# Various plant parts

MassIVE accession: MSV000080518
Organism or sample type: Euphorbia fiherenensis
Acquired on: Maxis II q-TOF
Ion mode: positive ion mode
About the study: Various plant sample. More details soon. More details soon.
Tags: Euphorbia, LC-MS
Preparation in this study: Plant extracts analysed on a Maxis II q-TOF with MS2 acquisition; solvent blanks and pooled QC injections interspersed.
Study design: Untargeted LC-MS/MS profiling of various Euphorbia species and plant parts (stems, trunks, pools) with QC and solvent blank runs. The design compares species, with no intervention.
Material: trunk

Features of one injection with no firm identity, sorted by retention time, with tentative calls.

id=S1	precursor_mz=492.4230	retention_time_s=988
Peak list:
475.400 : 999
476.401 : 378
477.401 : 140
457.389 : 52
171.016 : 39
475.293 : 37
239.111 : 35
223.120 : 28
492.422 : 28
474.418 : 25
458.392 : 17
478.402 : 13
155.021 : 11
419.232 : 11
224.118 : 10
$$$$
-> Candidate ion formulas, none certain: C27H58NO6+ (score 0.45, explains 84%). Neutral losses: NH3 to 475.400.

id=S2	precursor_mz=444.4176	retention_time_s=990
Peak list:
409.382 : 999 = C30H49+ (loss of H2O + NH3)
191.179 : 641 = C14H23+
410.385 : 355
205.193 : 334 = C15H25+
149.132 : 233 = C11H17+
427.391 : 218 = C30H51O+ (loss of NH3)
425.378 : 206
109.101 : 163 = C8H13+
203.178 : 145 = C15H23+
217.194 : 142 = C16H25+
219.209 : 134 = C16H27+
163.147 : 128 = C12H19+
426.380 : 124
123.116 : 121 = C9H15+
95.086 : 110 = C7H11+
192.181 : 93
135.117 : 90 = C10H15+
121.101 : 79 = C9H13+
137.132 : 66 = C10H17+
206.197 : 60
231.211 : 59 = C17H27+
428.399 : 53
107.086 : 52 = C8H11+
175.148 : 50 = C13H19+
161.129 : 49
189.162 : 49 = C14H21+
177.159 : 44
207.173 : 41 = C14H23O+
$$$$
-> Ion C30H54NO+, likely [M+NH4]+ of C30H50O; structure open.
Candidates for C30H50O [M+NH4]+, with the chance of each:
  beta-amyrin, CC1(C)CCC2(C)CCC3(C)C(=CCC4C5(C)CCC(O)C(C)(C)C5CCC43C)C2C1: 22%
  CC(C)C1=C2CCC3(C)C(CCC4C5(C)CCC(O)C(C)(C)C5CCC43C)C2(C)CC1: 4%
  not listed: 74%

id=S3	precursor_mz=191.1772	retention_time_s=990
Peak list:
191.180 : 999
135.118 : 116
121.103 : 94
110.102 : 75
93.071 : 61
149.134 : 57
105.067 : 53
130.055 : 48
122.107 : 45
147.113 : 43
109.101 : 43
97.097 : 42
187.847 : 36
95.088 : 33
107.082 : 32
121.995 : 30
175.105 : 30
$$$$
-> Composition C14H23+; not identified further. A better scan would help confirm this.

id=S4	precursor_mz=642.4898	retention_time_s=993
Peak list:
211.060 : 999 = C10H11O5+
253.069 : 290 = C12H13O6+
229.070 : 259 = C10H13O6+
453.321 : 182 = C26H45O6+
341.196 : 167 = C18H29O6+
323.182 : 131
309.133 : 122 = C16H21O6+
268.116 : 96 = C13H18NO5+
212.062 : 92
193.047 : 81 = C10H9O4+
213.073 : 75 = C10H13O5+
327.143 : 54 = C16H23O7+
454.323 : 50
383.205 : 45
269.123 : 42 = C10H21O8+
342.198 : 40
235.058 : 39
207.065 : 39
250.108 : 37
310.133 : 34
165.054 : 34
230.070 : 33
455.333 : 31
254.075 : 30
183.065 : 24
439.271 : 24
225.076 : 23
209.081 : 21
$$$$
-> Ion C36H68NO8+, likely [M+NH4]+ of C36H64O8; structure open.

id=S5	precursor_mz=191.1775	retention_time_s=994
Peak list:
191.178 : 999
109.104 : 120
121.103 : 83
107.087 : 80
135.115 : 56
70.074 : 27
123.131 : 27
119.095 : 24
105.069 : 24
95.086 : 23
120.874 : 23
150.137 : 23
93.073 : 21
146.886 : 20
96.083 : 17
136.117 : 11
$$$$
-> Composition C14H23+; not identified further. A better scan would help confirm this.

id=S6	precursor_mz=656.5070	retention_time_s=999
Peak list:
225.075 : 999 = C11H13O5+
467.336 : 234 = C27H47O6+
226.078 : 143
337.199 : 77 = C19H29O5+
197.080 : 77 = C10H13O4+
468.339 : 74
179.069 : 44 = C10H11O3+
355.210 : 44 = C19H31O6+
207.065 : 32
151.075 : 31
227.080 : 18
243.085 : 17
338.204 : 16
191.178 : 14
409.381 : 12
$$$$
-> Ion C37H70NO8+, likely [M+NH4]+ of C37H66O8; structure open. A better scan would help confirm this.

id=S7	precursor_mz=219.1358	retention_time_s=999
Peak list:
219.137 : 999 = precursor
173.132 : 979 = C13H17+ (loss of CH2O2)
117.070 : 917 = C9H9+
201.125 : 892 = C14H17O+ (loss of H2O)
133.101 : 883 = C10H13+ (loss of C4H6O2)
131.085 : 842 = C10H11+ (loss of C4H8O2)
145.063 : 819 = C10H9O+ (loss of C4H10O)
159.079 : 698 = C11H11O+ (loss of C3H8O)
119.086 : 441 = C9H11+
149.059 : 344 = C9H9O2+ (loss of C5H10)
163.074 : 313 = C10H11O2+ (loss of C4H8)
107.085 : 303 = C8H11+
91.054 : 265 = C7H7+
145.101 : 249 = C11H13+ (loss of C3H6O2)
159.114 : 245
93.072 : 239
105.071 : 238 = C8H9+
177.092 : 235 = C11H13O2+ (loss of C3H6)
107.049 : 233 = C7H7O+
135.117 : 221 = C10H15+ (loss of C4H4O2)
134.108 : 188
131.050 : 184 = C9H7O+ (loss of C5H12O)
133.063 : 178 = C9H9O+ (loss of C5H10O)
183.117 : 161 = C14H15+ (loss of 2 H2O)
95.088 : 151
79.058 : 140
121.101 : 125 = C9H13+ (loss of C5H6O2)
173.093 : 123
$$$$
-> Best ion formula, uncertain: C14H19O2+.

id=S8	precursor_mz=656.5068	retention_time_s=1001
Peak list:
225.076 : 999 = C11H13O5+
467.336 : 191 = C27H47O6+
226.078 : 104
337.199 : 60 = C19H29O5+
468.339 : 57
197.080 : 52 = C10H13O4+
179.069 : 39
355.209 : 33
207.064 : 24
151.074 : 21
227.080 : 12
338.202 : 12
243.083 : 11
$$$$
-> Ion C37H70NO8+, likely [M+NH4]+ of C37H66O8; structure open. A better scan would help confirm this.

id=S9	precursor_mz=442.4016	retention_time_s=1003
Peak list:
425.376 : 999 = C30H49O+ (loss of NH3)
426.380 : 355
407.365 : 341 = C30H47+ (loss of H2O + NH3)
427.391 : 314
409.381 : 164
163.147 : 161 = C12H19+
299.270 : 149 = C22H35+
408.368 : 134
191.178 : 131 = C14H23+
231.208 : 131 = C17H27+
177.163 : 130 = C13H21+
245.224 : 118 = C18H29+
205.194 : 107 = C15H25+
203.178 : 77 = C15H23+
217.192 : 75 = C16H25+
219.209 : 73 = C16H27+
149.132 : 66 = C11H17+
109.101 : 65 = C8H13+
207.173 : 56 = C14H23O+
189.161 : 51
95.086 : 50 = C7H11+
175.148 : 45 = C13H19+
121.100 : 40 = C9H13+
428.394 : 39
135.115 : 38
300.278 : 36
297.254 : 34
123.117 : 33
$$$$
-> Best ion formula, uncertain: C30H52NO+. This ion alone may not settle the call.

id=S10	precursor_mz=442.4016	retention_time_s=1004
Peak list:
425.375 : 999 = C30H49O+ (loss of NH3)
407.366 : 323 = C30H47+ (loss of H2O + NH3)
426.380 : 311
427.389 : 224
409.381 : 187
163.148 : 164 = C12H19+
191.178 : 137 = C14H23+
177.162 : 118 = C13H21+
205.194 : 112 = C15H25+
408.371 : 108
245.225 : 106 = C18H29+
299.271 : 99 = C22H35+
219.208 : 99 = C16H27+
231.209 : 87 = C17H27+
203.177 : 83 = C15H23+
109.101 : 78 = C8H13+
217.194 : 64 = C16H25+
149.132 : 50 = C11H17+
207.170 : 45
121.100 : 42 = C9H13+
189.163 : 41 = C14H21+
246.228 : 39
175.144 : 37
300.273 : 36
428.399 : 33
205.155 : 32
135.117 : 27
201.164 : 26
$$$$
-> Best ion formula, uncertain: C30H52NO+. This ion alone may not settle the call.

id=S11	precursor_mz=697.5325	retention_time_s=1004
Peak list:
409.384 : 999
225.074 : 578 = C11H13O5+
191.179 : 519 = C14H23+
410.381 : 360
149.133 : 280 = C11H17+
205.192 : 270
217.193 : 259 = C16H25+
395.367 : 250 = C24H47N2O2+
203.182 : 235
396.376 : 209
425.375 : 208 = C25H49N2O3+
467.336 : 196
407.363 : 193 = C25H47N2O2+
109.099 : 188 = C8H13+
365.194 : 186
397.374 : 184 = C24H49N2O2+
137.136 : 173
123.120 : 172
697.539 : 170 = precursor
147.117 : 163 = C11H15+
411.392 : 158 = C25H51N2O2+
107.086 : 154 = C8H11+
398.383 : 154
213.154 : 123
218.195 : 120
81.072 : 118
95.085 : 115 = C7H11+
271.244 : 113 = C20H31+
$$$$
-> Best ion formula, uncertain: C39H73N2O8+. This ion alone may not settle the call.

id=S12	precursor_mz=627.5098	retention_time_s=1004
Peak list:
409.382 : 999
219.136 : 602
410.385 : 408
201.123 : 240 = C12H18NaO+
231.208 : 230
239.089 : 170
229.193 : 165
173.131 : 152
179.177 : 144
109.101 : 135 = C8H13+
95.086 : 123 = C7H11+
123.116 : 111
137.133 : 110 = C10H17+
133.100 : 108
177.163 : 101 = C13H21+
217.193 : 86
175.147 : 82
285.258 : 81 = C21H33+
145.066 : 77 = C10H9O+
149.131 : 74
411.394 : 73
232.210 : 68
203.175 : 67
135.117 : 62 = C10H15+
159.081 : 62 = C11H11O+
191.178 : 57
117.068 : 56
131.085 : 55
$$$$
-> Best ion formula, uncertain: C42H68NaO2+. This ion alone may not settle the call.

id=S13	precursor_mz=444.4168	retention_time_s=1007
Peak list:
191.178 : 999 = C14H23+
425.375 : 790
409.378 : 768 = C30H49+ (loss of H2O + NH3)
427.392 : 444 = C30H51O+ (loss of NH3)
203.176 : 411
426.379 : 410
189.161 : 341 = C14H21+
125.096 : 330 = C8H13O+
205.192 : 313
217.193 : 282 = C16H25+
123.117 : 262 = C9H15+
109.101 : 261 = C8H13+
219.209 : 252 = C16H27+
410.388 : 245
149.130 : 238 = C11H17+
135.117 : 236 = C10H15+
177.159 : 196
407.362 : 195
192.178 : 192
137.132 : 179 = C10H17+
95.085 : 173 = C7H11+
163.147 : 165 = C12H19+
107.086 : 156 = C8H11+
428.393 : 155
219.172 : 147 = C15H23O+
204.181 : 123
81.072 : 122
207.175 : 117 = C14H23O+
$$$$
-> Ion C30H54NO+, likely [M+NH4]+ of C30H50O; structure open.
Candidates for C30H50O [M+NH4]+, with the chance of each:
  beta-amyrin, CC1(C)CCC2(C)CCC3(C)C(=CCC4C5(C)CCC(O)C(C)(C)C5CCC43C)C2C1: 21%
  CC(C)C1=C2CCC3(C)C(CCC4C5(C)CCC(O)C(C)(C)C5CCC43C)C2(C)CC1: 4%
  not listed: 75%

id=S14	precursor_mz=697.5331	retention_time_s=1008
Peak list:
697.535 : 999 = precursor
409.379 : 432 = C25H49N2O2+
225.074 : 282 = C11H13O5+
264.122 : 245 = C14H18NO4+
191.176 : 182 = C9H23N2O2+
355.211 : 182 = C19H31O6+
410.386 : 169
396.367 : 139
395.366 : 129 = C24H47N2O2+
231.203 : 103
257.228 : 103 = C19H29+
203.177 : 97
467.331 : 96
282.128 : 95 = C21H16N+
205.187 : 88
397.381 : 87
189.163 : 87 = C14H21+
243.079 : 84
218.198 : 83
109.100 : 68 = C8H13+
398.381 : 67 = C28H48N+
121.101 : 61 = C9H13+
149.135 : 61
177.160 : 60 = C8H21N2O2+
398.391 : 59
695.565 : 58
309.129 : 56
661.585 : 54
$$$$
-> Best ion formula, uncertain: C39H73N2O8+. This ion alone may not settle the call.

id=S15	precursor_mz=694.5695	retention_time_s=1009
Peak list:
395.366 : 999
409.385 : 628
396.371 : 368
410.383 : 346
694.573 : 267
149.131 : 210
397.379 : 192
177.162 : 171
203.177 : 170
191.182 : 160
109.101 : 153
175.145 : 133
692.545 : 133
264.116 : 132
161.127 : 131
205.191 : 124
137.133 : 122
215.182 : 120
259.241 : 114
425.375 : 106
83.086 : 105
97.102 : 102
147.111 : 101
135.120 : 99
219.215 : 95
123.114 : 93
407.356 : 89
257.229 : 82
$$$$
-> Fragments with one fitting formula: 137.133 C10H17+, 109.101 C8H13+, 97.102 C7H13+, 83.086 C6H11+.

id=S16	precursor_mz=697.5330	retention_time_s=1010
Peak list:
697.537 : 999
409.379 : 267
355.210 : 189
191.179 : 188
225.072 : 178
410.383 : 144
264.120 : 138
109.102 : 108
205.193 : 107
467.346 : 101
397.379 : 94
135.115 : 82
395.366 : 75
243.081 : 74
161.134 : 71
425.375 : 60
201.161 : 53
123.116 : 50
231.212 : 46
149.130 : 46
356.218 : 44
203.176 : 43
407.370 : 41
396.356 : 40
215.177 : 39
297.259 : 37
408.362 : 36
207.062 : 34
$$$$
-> Fragments with one fitting formula: 109.102 C8H13+.

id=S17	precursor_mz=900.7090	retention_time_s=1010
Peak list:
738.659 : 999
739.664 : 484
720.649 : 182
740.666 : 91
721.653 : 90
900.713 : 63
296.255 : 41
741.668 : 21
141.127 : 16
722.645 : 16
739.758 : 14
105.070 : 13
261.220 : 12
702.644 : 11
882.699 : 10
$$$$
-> Neutral losses: C6H10O5 to 738.659, C6H12O6 to 720.649.

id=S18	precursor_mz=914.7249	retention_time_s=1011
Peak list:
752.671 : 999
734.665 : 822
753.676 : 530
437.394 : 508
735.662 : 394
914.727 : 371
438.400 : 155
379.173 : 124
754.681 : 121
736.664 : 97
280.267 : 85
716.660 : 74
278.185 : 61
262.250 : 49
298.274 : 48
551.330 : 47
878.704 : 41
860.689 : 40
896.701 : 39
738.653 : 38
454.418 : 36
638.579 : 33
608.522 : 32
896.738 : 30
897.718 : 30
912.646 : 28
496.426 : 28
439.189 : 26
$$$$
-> Neutral losses: C6H10O5 to 752.671, C6H12O6 to 734.665.

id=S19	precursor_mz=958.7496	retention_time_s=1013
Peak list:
760.681 : 999 = C48H90NO5+
922.732 : 516 = C54H100NO10+ (loss of 2 H2O)
761.682 : 486
923.734 : 313
742.669 : 185
762.684 : 112
743.672 : 87
778.690 : 77 = C48H92NO6+
924.742 : 76
276.231 : 73 = C18H30NO+
277.215 : 70 = C18H29O2+
259.203 : 69 = C18H27O+
294.242 : 60 = C18H32NO2+
779.687 : 30
137.061 : 24
167.142 : 23
744.675 : 23
796.695 : 20
508.471 : 20
94.066 : 19
466.462 : 19
724.663 : 18
763.685 : 15
264.230 : 14
109.102 : 14
95.050 : 14
295.243 : 13
312.253 : 13
$$$$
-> Best ion formula, uncertain: C54H104NO12+. This ion alone may not settle the call.
